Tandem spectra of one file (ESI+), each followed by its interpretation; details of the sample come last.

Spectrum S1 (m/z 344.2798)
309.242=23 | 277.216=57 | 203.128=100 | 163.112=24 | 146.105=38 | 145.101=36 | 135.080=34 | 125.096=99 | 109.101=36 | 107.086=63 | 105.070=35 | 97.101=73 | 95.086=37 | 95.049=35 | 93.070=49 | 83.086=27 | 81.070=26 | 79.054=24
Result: Ion C19H38NO4+, likely [M+NH4]+ of C19H34O4; structure open. Likely class: Fatty Acyls. Confidence 0.85. RT 724 s.
Peak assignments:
- 79.054 C6H7+
- 81.070 C6H9+
- 83.086 C6H11+
- 93.070 C7H9+
- 95.049 C6H7O+
- 95.086 C7H11+
- 97.101 C7H13+
- 105.070 C8H9+
- 107.086 C8H11+
- 109.101 C8H13+
- 125.096 C8H13O+
- 135.080 C9H11O+
- 145.101 C11H13+
- 163.112 C11H15O+
- 203.128 C10H19O4+
- 277.216 C18H29O2+ (loss of CH9NO2)
- 309.242 C19H33O3+ (loss of H2O + NH3)

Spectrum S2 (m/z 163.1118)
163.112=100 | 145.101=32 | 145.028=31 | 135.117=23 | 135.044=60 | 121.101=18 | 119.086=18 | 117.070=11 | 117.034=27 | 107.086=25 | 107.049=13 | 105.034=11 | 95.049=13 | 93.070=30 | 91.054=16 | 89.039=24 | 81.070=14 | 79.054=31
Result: Composition C11H15O+; not identified further. Confidence 1.00. RT 752 s.
Peak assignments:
- 79.054 C6H7+ (loss of C5H8O)
- 81.070 C6H9+ (loss of C5H6O)
- 89.039 C7H5+ (loss of C4H10O)
- 91.054 C7H7+ (loss of C4H8O)
- 93.070 C7H9+ (loss of C4H6O)
- 95.049 C6H7O+ (loss of C5H8)
- 105.034 C7H5O+ (loss of C4H10)
- 107.049 C7H7O+ (loss of C4H8)
- 107.086 C8H11+ (loss of C3H4O)
- 117.070 C9H9+ (loss of C2H6O)
- 119.086 C9H11+ (loss of C2H4O)
- 121.101 C9H13+ (loss of C2H2O)
- 135.117 C10H15+ (loss of CO)
- 145.101 C11H13+ (loss of H2O)
- 163.112 C11H15O+ precursor

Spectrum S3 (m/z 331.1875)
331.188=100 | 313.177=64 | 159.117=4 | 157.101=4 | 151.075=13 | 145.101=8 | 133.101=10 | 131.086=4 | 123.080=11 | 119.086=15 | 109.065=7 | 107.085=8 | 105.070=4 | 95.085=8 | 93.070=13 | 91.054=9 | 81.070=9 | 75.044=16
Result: Best ion formula, uncertain: C18H28NaO4+. Confidence 0.55. RT 756 s.
Peak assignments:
- 75.044 C3H7O2+
- 81.070 C6H9+
- 91.054 C7H7+
- 93.070 C7H9+
- 95.085 C7H11+
- 105.070 C8H9+
- 107.085 C8H11+
- 109.065 C7H9O+
- 119.086 C9H11+
- 123.080 C8H11O+
- 131.086 C10H11+
- 133.101 C10H13+
- 145.101 C11H13+
- 151.075 C9H11O2+
- 157.101 C12H13+
- 159.117 C12H15+
- 313.177 C18H26NaO3+ (loss of H2O)
- 331.188 C18H28NaO4+ precursor

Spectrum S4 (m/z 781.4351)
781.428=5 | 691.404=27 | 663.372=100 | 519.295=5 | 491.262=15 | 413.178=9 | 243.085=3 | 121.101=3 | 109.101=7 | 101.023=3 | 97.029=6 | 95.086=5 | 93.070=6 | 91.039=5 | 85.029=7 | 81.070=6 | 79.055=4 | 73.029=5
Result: Low-mass fragments fit 109.101 C8H13+, 97.029 C5H5O2+, 93.070 C7H9+, 91.039 C3H7O3+, 85.029 C4H5O2+, 81.070 C6H9+. No formula scored well. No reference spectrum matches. RT 760 s.

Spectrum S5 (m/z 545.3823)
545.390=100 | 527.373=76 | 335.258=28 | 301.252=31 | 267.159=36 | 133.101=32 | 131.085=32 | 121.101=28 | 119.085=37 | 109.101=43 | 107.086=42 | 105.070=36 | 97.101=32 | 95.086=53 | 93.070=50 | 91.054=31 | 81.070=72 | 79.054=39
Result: Precursor loses H2O to 527.373. Ranked ion formulas (unconfirmed): C33H53O6+ 0.87. Under C33H53O6+: fragment formulas: 527.373 C33H51O5+, 335.258 C21H35O3+, 301.252 C21H33O+, 267.159 C15H23O4+, 133.101 C10H13+, 131.085 C10H11+, 121.101 C9H13+, 119.085 C9H11+, 109.101 C8H13+, 107.086 C8H11+, 105.070 C8H9+, 97.101 C7H13+, 95.086 C7H11+, 93.070 C7H9+, 91.054 C7H7+, 81.070 C6H9+, 79.054 C6H7+. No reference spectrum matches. RT 794 s.

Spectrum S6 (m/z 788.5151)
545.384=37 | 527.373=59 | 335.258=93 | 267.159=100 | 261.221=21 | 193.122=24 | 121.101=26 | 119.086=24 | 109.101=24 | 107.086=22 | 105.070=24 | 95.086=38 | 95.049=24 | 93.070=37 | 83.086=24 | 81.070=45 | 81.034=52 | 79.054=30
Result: Low-mass fragments fit 121.101 C9H13+, 119.086 C9H11+, 109.101 C8H13+, 107.086 C8H11+, 105.070 C8H9+, 95.086 C7H11+, 95.049 C6H7O+, 93.070 C7H9+, 83.086 C6H11+, 81.070 C6H9+, 81.034 C5H5O+, 79.054 C6H7+. No formula scored well. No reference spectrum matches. RT 796 s.

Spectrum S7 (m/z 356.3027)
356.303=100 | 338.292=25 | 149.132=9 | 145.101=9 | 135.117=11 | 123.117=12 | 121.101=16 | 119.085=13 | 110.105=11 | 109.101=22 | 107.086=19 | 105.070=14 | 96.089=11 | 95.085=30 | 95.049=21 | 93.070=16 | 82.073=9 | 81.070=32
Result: Composition C25H39O+; not identified further. The selected precursor is its M+1 isotope peak. Confidence 0.96. RT 803 s.

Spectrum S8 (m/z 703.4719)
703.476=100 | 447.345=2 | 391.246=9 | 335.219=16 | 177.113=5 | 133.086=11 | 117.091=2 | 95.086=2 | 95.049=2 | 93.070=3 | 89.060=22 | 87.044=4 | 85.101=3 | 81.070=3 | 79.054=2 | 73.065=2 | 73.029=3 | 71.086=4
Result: Best ion formula, uncertain: C39H68NaO9+. RT 812 s.
Peak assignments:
- 71.086 C5H11+
- 73.029 C3H5O2+
- 73.065 C4H9O+
- 79.054 C6H7+
- 81.070 C6H9+
- 85.101 C6H13+
- 87.044 C4H7O2+
- 93.070 C7H9+
- 95.049 C6H7O+
- 95.086 C7H11+
- 117.091 C6H13O2+
- 335.219 C18H32NaO4+
- 391.246 C21H36NaO5+
- 703.476 C39H68NaO9+ precursor

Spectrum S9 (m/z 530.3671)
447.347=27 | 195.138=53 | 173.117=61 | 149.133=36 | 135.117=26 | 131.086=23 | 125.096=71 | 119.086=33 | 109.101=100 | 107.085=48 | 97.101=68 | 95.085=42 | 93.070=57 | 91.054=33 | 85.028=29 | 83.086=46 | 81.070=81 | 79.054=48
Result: Best ion formula, uncertain: C28H52NO8+. Confidence 0.51. RT 823 s.
Peak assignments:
- 79.054 C6H7+
- 81.070 C6H9+
- 83.086 C6H11+
- 85.028 C4H5O2+
- 91.054 C7H7+
- 93.070 C7H9+
- 95.085 C7H11+
- 97.101 C7H13+
- 107.085 C8H11+
- 109.101 C8H13+
- 119.086 C9H11+
- 125.096 C8H13O+
- 131.086 C10H11+
- 135.117 C10H15+
- 149.133 C11H17+
- 173.117 C9H17O3+
- 195.138 C12H19O2+

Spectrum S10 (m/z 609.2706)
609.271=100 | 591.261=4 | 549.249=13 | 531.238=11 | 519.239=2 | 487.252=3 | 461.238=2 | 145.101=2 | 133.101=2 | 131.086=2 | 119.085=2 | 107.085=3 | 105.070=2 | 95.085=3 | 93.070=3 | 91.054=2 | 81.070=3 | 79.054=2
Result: Best ion formula, uncertain: C35H37N4O6+. Confidence 0.79. RT 823 s.
Peak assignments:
- 79.054 C6H7+
- 81.070 C6H9+
- 91.054 C7H7+
- 93.070 C7H9+
- 95.085 C7H11+
- 105.070 C8H9+
- 107.085 C8H11+
- 119.085 C9H11+
- 131.086 C10H11+
- 133.101 C10H13+
- 145.101 C11H13+
- 487.252 C34H33NO2+•
- 519.239 C32H31N4O3+ (loss of C3H6O3)
- 531.238 C33H31N4O3+ (loss of C2H6O3)
- 549.249 C33H33N4O4+ (loss of C2H4O2)
- 591.261 C35H35N4O5+ (loss of H2O)
- 609.271 C35H37N4O6+ precursor

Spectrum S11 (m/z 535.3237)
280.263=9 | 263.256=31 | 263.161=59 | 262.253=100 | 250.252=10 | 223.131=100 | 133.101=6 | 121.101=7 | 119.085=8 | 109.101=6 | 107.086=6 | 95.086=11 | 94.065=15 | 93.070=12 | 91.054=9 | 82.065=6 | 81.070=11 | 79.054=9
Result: Low-mass fragments fit 133.101 C10H13+, 121.101 C9H13+, 119.085 C9H11+, 109.101 C8H13+, 107.086 C8H11+, 95.086 C7H11+, 94.065 C6H8N+, 93.070 C7H9+, 91.054 C7H7+, 82.065 C5H8N+, 81.070 C6H9+, 79.054 C6H7+. No formula scored well. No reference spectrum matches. RT 825 s.

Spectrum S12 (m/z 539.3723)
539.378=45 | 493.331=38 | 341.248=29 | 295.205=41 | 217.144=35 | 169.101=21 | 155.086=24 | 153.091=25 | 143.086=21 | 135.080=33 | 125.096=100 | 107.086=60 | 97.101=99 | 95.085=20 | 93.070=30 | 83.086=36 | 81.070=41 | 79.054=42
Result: Best ion formula, uncertain: C34H51O5+. Confidence 0.80. RT 847 s.
Peak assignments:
- 79.054 C6H7+
- 81.070 C6H9+
- 83.086 C6H11+
- 93.070 C7H9+
- 95.085 C7H11+
- 97.101 C7H13+
- 107.086 C8H11+
- 125.096 C8H13O+
- 135.080 C9H11O+
- 143.086 C11H11+
- 153.091 C9H13O2+
- 155.086 C12H11+
- 169.101 C13H13+
- 217.144 C11H21O4+
- 295.205 C21H27O+
- 341.248 C23H33O2+
- 493.331 C32H45O4+ (loss of C2H6O)
- 539.378 C34H51O5+ precursor

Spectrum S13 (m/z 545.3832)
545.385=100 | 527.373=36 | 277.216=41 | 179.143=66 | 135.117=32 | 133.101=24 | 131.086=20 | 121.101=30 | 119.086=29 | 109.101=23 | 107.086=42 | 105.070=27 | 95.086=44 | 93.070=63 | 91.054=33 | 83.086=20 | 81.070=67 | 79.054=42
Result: Best ion formula, uncertain: C33H53O6+. RT 847 s.
Peak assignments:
- 79.054 C6H7+
- 81.070 C6H9+
- 83.086 C6H11+
- 91.054 C7H7+
- 93.070 C7H9+
- 95.086 C7H11+
- 105.070 C8H9+
- 107.086 C8H11+
- 109.101 C8H13+
- 119.086 C9H11+
- 121.101 C9H13+
- 131.086 C10H11+
- 133.101 C10H13+
- 135.117 C10H15+
- 179.143 C12H19O+
- 277.216 C18H29O2+
- 527.373 C33H51O5+ (loss of H2O)
- 545.385 C33H53O6+ precursor

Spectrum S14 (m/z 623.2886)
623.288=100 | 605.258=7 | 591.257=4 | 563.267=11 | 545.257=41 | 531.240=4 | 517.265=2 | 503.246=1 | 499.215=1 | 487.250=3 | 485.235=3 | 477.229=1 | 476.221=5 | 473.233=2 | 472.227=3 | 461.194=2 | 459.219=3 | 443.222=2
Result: Ion C36H39N4O6+, likely [M+H]+ of C36H38N4O6; structure open. RT 863 s.

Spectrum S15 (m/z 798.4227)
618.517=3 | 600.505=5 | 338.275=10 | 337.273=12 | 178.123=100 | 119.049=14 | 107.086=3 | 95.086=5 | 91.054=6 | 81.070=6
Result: Low-mass fragments fit 91.054 C7H7+, 81.070 C6H9+. No formula scored well. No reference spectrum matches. RT 922 s.

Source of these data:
Species: Solanum lycopersicum
MS platform: Q Exactive
Sample metadata: extract: methanol-water (1:1); method: Scherzo column, positive ESI, Q Exactive; material: Leaves
Data set: Tomato Endophyte Positive Mode
Keywords: Tomato, Endophyte
